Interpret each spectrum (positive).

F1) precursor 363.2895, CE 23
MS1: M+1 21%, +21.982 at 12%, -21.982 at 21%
• 54.0827 → 4
• 57.0699 → 5 <C4H9+>
• 64.0460 → 4
• 71.0856 → 5 <C5H11+>
• 81.0700 → 10 <C6H9+>
• 89.0598 → 10
• 93.0699 → 10 <C7H9+>
• 95.0855 → 8 <C7H11+>
• 105.0697 → 4 <C8H9+>
• 107.0855 → 7 <C8H11+>
• 121.1011 → 6 <C9H13+>
• 129.0549 → 6 <C6H9O3+>
• 131.0855 → 4 <C10H11+>
• 133.0859 → 5
• 135.1172 → 7 <C10H15+>
• 149.1329 → 4 <C11H17+>
• 195.1225 → 6
• 205.1955 → 7 <C15H25+>
• 233.0552 → 7
• 271.2422 → 9 <C20H31+ (C3H8O3 lost)>
• 307.1094 → 6
• 363.2889 → 100 <C23H39O3+ (precursor)>
Annotation: Best ion formula, uncertain: C23H39O3+. Confidence 0.84. Eluted at 4.5 min.
Chance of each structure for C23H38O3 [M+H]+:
0.15 CC1(C2CCC3C4CCC5CC(O)CCC5(C)C4CCC32C)OCCO1
0.03 CC(=O)COC1CCC2C3CCC4CC(C)(O)CCC4(C)C3CCC12C
0.82 something else

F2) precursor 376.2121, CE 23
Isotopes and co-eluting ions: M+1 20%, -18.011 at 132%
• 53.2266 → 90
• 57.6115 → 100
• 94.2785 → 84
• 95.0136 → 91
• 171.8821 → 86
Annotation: Best ion formula, uncertain: C21H30NO5+. This scan alone may not settle the call. Eluted at 4.5 min.

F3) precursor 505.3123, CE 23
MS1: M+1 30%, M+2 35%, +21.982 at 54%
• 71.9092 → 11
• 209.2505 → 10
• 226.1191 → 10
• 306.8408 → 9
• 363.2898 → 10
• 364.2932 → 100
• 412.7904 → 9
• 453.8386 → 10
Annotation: Best ion formula, uncertain: C25H47NO7P+. The selected precursor is its M+1 isotope peak. Eluted at 4.5 min.

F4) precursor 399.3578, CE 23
• 71.0855 → 3
• 133.9989 → 2
• 156.0060 → 2
• 199.0726 → 5
• 221.8794 → 2
• 296.2947 → 100 <C19H38NO+>
• 299.1627 → 3
• 309.9325 → 2
• 324.2968 → 3
• 368.0853 → 3
Annotation: [M+H]+ of C23H46N2O3; a weak lead is pendecamaine, CCCCCCCCCCCCCCCC(=O)NCCC[N+](C)(C)CC(=O)[O-] or something close to it. Class: Carboxylic acids and derivatives. Confidence 0.57. The spectrum may be mixed. Eluted at 4.5 min.
Chance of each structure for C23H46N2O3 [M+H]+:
0.57 pendecamaine, CCCCCCCCCCCCCCCC(=O)NCCC[N+](C)(C)CC(=O)[O-]
0.43 something else

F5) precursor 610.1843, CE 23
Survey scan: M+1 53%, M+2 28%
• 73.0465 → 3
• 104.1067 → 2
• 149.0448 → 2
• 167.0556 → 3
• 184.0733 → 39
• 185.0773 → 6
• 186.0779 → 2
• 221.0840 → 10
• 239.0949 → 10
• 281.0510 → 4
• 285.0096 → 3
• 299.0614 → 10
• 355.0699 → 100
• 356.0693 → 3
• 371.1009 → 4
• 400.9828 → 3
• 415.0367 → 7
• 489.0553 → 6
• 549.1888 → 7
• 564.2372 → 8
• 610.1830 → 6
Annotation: Likely siloxane background ion. Confidence 0.95. Eluted at 4.5 min.

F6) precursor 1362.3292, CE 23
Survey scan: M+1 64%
• 193.0495 → 26 <C10H9O4+>
• 385.0921 → 17 <C20H17O8+>
• 577.1339 → 24
• 578.1406 → 2
• 769.1751 → 21
• 770.1798 → 3
• 1345.3027 → 100 <C70H57O28+ (NH3 lost)>
• 1346.3032 → 18
Annotation: [M+NH4]+ of C70H56O28; a weak lead is O=C1OCCOC(=O)c2ccc(cc2)C(=O)OCCOC(=O)c2ccc(cc2)C(=O)OCCOC(=O)c2ccc(cc2)C(=O)OCCOC(=O)c2ccc(cc2)C(=O)OCCOC(=O)c2ccc(cc2)C(=O)OCCOC(=O)c2ccc(cc2)C(=O)OCCOC(=O)c2ccc1cc2 or something close to it. Confidence 0.51. Eluted at 4.5 min.
Chance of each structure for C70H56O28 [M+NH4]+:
0.18 O=C1OCCOC(=O)c2ccc(cc2)C(=O)OCCOC(=O)c2ccc(cc2)C(=O)OCCOC(=O)c2ccc(cc2)C(=O)OCCOC(=O)c2ccc(cc2)C(=O)OCCOC(=O)c2ccc(cc2)C(=O)OCCOC(=O)c2ccc(cc2)C(=O)OCCOC(=O)c2ccc1cc2
0.82 something else

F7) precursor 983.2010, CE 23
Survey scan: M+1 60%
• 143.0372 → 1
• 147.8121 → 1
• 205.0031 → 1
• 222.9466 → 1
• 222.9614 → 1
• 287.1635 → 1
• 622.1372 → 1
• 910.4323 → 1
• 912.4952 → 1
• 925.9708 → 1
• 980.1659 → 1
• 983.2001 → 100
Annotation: Best ion formula, uncertain: C50H40NaO20+. Another ion of the same compound would help confirm this. Eluted at 4.5 min.

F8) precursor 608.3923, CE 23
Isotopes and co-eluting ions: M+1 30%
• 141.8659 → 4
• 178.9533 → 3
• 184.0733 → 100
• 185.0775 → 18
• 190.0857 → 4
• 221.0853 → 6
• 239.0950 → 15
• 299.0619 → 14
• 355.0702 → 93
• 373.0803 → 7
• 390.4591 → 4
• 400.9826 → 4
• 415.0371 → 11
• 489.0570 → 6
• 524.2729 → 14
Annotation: Likely siloxane background ion. Confidence 0.95. Eluted at 4.6 min.

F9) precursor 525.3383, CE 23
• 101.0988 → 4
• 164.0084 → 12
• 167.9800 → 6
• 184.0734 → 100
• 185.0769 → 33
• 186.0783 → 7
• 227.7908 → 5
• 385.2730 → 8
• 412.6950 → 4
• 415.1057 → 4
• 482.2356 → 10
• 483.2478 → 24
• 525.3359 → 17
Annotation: Best ion formula, uncertain: C25H51NO8P+. The selected precursor is its M+1 isotope peak. Confidence 0.76. Eluted at 4.6 min.

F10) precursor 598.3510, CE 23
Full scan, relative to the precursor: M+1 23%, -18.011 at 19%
• 63.9614 → 4
• 84.9054 → 3
• 89.0598 → 4
• 107.1154 → 4
• 184.0732 → 100 <C5H15NO4P+>
• 233.0717 → 3
• 235.1081 → 3
• 308.6911 → 3
• 429.0830 → 4
• 552.2470 → 4
• 598.3460 → 17 <C31H53NO8P+ (precursor)>
Annotation: Best ion formula, uncertain: C31H53NO8P+. Eluted at 4.6 min.

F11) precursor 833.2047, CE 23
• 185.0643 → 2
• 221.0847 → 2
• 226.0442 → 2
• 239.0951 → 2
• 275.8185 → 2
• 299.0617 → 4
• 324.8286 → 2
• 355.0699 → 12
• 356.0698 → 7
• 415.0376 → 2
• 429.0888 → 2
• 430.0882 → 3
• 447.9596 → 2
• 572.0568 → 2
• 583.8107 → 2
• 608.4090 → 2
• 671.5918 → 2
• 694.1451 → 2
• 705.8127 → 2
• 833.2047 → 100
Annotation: Likely siloxane background ion. This scan alone may not settle the call. Confidence 0.93. The spectrum may be mixed. Eluted at 4.6 min.

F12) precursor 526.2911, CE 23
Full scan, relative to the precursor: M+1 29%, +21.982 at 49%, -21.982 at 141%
• 60.9522 → 3
• 76.8917 → 3
• 89.0596 → 3
• 101.0578 → 2
• 120.9658 → 5
• 130.1282 → 2
• 133.0860 → 6
• 164.0083 → 33 <C2H8NNaO4P+>
• 177.1121 → 4
• 184.0734 → 7
• 185.0766 → 3
• 209.0423 → 2
• 327.2018 → 15
• 363.2889 → 11 <C23H39O3+>
• 363.3740 → 2
• 385.2725 → 27
• 385.2961 → 2
• 403.2787 → 2
• 483.2478 → 100 <C23H41NaO7P+ (C2H5N lost)>
• 483.2919 → 5
• 509.4048 → 6
• 526.2903 → 94 <C25H46NNaO7P+ (precursor)>
Annotation: Best ion formula, uncertain: C25H46NNaO7P+. Class: Glycerophospholipids. Confidence 0.57. Eluted at 4.6 min.

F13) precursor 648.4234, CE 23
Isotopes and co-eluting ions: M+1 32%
• 184.0733 → 100 <C5H15NO4P+>
• 648.4240 → 35 <C33H63NO9P+ (precursor)>
Annotation: Ion C33H63NO9P+, likely [M+H-H2O]+ of C33H64NO10P; structure open. This scan alone may not settle the call. Confidence 0.76. Eluted at 4.6 min.

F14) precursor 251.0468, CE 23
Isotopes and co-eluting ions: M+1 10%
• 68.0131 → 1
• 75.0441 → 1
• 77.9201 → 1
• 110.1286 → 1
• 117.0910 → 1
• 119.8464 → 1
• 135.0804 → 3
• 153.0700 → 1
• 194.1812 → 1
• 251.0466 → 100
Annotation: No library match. No confident formula. Neutral losses: H3PO4 to 153.0700. Eluted at 4.6 min.

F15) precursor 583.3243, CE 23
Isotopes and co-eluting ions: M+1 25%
• 66.0614 → 5
• 67.9192 → 5
• 134.0309 → 6
• 155.0103 → 68 <C3H8O5P+>
• 184.1515 → 5
• 259.0943 → 5 <C8H20O7P+>
• 267.2678 → 10 <C18H35O+>
• 317.0625 → 20 <C9H18O10P+>
• 341.3049 → 100 <C21H41O3+>
• 421.2724 → 17 <C21H42O6P+>
• 525.2733 → 8
• 565.3134 → 14 <C27H50O10P+ (H2O lost)>
Annotation: Likely the lipid LPI 18:0 (C27H53O12P, [M+H-H2O]+). Confidence 0.76. Eluted at 4.6 min.

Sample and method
Sample origin: Homo sapiens
MS platform: Thermo Orbitrap Exploris 240
Run details: treatment: HCMV infection (TB40/E-GFP); time: 24 hours post infection; material: cultured fibroblast cells; strain: HFF-hTERT fibroblasts; sample source: Primary human fibroblast cells (HFF)
Dataset: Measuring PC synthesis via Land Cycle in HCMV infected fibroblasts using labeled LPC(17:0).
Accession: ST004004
